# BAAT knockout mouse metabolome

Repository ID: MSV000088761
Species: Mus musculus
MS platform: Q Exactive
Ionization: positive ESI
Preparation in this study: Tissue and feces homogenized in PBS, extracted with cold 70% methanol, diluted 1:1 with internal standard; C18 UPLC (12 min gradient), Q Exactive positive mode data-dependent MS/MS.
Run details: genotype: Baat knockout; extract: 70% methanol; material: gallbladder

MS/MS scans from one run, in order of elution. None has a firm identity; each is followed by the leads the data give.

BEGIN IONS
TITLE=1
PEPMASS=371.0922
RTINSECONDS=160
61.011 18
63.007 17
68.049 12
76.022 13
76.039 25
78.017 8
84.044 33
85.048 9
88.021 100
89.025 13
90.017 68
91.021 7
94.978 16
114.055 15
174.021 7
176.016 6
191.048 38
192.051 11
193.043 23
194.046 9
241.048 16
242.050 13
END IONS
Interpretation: Neutral losses: C5H7NO3 to 242.050. Fragments with one fitting formula: 114.055 C5H8NO2+, 84.044 C4H6NO+, 76.039 C2H6NO2+, 68.049 C4H6N+. Possible markers: 84.044 (glutamate or glutamine fragment). No formula scored well. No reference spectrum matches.

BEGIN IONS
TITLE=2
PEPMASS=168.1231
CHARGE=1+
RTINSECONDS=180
83.049 6 C5H7O+
86.925 7
89.060 100 C4H9O2+
126.054 9
133.086 10 C6H13O3+
151.096 36 C6H15O4+
END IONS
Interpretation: [M+NH4]+ of C6H14O4, probably Triethylene glycol, OCCOCCOCCO. Estimated probability 0.81.
Structure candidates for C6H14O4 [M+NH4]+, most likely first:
- Triethylene glycol, OCCOCCOCCO: 0.81
- none of these: 0.19

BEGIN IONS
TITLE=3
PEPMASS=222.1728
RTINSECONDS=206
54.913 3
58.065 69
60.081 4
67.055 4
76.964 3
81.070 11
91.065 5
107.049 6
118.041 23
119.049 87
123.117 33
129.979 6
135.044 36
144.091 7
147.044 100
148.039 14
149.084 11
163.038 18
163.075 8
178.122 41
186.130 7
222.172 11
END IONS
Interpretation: Fragments with one fitting formula: 58.065 C3H8N+. No formula scored well. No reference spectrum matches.
